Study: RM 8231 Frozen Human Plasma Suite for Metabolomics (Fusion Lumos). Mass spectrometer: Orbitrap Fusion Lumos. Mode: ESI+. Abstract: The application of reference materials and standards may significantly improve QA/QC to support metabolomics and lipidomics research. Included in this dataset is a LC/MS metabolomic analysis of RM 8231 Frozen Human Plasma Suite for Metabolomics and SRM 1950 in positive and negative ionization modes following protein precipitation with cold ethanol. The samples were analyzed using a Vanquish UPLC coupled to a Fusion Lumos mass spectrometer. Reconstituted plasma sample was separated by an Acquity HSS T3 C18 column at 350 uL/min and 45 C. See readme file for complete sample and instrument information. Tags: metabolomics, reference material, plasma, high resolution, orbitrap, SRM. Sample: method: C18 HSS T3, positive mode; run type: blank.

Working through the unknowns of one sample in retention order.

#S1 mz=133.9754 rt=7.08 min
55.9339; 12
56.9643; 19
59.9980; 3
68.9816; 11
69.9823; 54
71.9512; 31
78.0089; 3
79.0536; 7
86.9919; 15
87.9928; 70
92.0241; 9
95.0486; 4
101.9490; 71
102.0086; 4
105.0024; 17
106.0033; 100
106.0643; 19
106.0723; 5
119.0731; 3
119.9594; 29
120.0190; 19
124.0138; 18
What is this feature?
Precursor loses CH4O to 101.9490.

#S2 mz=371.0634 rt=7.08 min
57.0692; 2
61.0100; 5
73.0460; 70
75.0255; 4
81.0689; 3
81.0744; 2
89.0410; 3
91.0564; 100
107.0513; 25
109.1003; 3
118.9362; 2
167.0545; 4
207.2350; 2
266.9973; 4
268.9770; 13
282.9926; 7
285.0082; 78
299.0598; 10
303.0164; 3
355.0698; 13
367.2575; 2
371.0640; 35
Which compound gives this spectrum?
Likely siloxane background ion. Estimated probability 0.95.

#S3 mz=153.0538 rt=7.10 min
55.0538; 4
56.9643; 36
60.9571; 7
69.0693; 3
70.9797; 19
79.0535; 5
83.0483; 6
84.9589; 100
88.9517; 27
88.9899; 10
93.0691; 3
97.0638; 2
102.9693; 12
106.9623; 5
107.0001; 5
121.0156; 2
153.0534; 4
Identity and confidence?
Best ion formula, uncertain: C8H9O3+. Much of the strong signal is not assigned to this ion.

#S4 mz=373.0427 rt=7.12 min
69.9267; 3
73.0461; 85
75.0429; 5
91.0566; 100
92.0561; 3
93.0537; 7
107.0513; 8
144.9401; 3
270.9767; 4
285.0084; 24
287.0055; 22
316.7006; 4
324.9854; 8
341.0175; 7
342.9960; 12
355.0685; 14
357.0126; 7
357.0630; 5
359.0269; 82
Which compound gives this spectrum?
Likely siloxane background ion. Estimated probability 0.95.

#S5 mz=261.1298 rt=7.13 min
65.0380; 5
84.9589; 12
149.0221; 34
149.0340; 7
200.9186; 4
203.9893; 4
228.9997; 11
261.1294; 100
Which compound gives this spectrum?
Best ion formula, uncertain: C10H22NaO6+. This ion alone may not settle the call.

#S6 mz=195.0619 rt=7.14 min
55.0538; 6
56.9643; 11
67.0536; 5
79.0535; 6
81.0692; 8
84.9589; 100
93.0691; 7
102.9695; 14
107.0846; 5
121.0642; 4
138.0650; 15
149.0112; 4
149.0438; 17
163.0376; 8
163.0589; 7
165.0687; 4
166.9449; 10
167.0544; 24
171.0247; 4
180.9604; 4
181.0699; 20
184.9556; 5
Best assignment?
Low-mass fragments fit 138.0650 C6H8N3O+, 93.0691 C7H9+, 81.0692 C6H9+, 79.0535 C6H7+, 55.0538 C4H7+.

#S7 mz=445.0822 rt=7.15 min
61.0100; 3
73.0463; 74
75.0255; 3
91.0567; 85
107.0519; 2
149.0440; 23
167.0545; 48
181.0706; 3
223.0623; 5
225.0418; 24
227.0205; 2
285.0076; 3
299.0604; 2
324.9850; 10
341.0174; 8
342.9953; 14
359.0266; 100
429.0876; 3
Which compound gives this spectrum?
Likely siloxane background ion. Estimated probability 0.95.

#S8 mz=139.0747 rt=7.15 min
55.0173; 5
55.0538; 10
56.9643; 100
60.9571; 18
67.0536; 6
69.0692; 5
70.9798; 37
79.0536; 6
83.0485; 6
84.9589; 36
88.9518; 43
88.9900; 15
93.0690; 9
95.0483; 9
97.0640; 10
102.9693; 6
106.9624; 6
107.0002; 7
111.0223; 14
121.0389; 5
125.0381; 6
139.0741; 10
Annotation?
Best ion formula, uncertain: C8H11O2+. This spectrum alone may not be enough to confirm it. Much of the strong signal is not assigned to this ion.

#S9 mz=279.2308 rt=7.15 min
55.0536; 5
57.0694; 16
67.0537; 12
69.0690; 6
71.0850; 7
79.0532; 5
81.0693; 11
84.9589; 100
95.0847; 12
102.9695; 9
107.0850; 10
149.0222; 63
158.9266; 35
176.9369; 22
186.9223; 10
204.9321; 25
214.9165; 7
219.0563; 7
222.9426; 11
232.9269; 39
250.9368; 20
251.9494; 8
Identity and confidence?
Best ion formula, uncertain: C18H31O2+. Much of the strong signal is not assigned to this ion.

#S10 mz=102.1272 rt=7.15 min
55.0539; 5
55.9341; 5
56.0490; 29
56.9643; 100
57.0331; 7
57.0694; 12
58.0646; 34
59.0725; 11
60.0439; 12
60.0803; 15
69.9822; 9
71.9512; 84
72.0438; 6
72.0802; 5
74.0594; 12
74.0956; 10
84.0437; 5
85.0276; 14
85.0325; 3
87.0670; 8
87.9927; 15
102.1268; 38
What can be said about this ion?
Best ion formula, uncertain: C6H16N+.

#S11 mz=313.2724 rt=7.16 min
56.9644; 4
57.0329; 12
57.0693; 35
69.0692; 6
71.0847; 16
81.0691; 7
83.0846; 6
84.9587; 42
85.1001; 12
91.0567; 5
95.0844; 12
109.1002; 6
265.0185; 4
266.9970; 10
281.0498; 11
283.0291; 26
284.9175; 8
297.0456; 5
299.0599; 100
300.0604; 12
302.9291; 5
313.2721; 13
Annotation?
Low-mass fragments fit 109.1002 C8H13+, 95.0844 C7H11+, 85.1001 C6H13+, 83.0846 C6H11+, 81.0691 C6H9+, 71.0847 C5H11+, 69.0692 C5H9+, 57.0693 C4H9+, 57.0329 C3H5O+.

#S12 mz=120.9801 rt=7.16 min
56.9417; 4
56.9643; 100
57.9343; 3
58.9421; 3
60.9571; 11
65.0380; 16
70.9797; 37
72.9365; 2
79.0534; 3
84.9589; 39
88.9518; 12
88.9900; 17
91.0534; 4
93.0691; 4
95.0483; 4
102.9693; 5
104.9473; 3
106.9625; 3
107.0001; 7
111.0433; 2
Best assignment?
Likely inorganic or metal-containing ion. Estimated probability 0.80.

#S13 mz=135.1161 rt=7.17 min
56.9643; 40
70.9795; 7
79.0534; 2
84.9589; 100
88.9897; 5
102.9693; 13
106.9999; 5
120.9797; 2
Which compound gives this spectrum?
Best ion formula, uncertain: C10H15+. This ion alone may not settle the call. Much of the strong signal is not assigned to this ion.

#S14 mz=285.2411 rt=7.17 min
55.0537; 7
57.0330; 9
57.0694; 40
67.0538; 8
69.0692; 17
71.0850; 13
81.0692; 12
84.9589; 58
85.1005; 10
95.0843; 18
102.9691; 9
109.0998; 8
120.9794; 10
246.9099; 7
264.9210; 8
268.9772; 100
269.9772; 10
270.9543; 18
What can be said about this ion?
The ion is C17H33O3+.

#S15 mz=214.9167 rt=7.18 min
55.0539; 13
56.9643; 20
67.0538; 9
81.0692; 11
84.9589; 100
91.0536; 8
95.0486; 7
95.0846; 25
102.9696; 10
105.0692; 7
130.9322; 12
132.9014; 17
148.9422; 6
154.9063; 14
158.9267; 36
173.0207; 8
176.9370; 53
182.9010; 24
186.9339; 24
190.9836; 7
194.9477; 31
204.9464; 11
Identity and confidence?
Best ion formula, uncertain: C5HClNaO4S+. Much of the strong signal is not assigned to this ion.
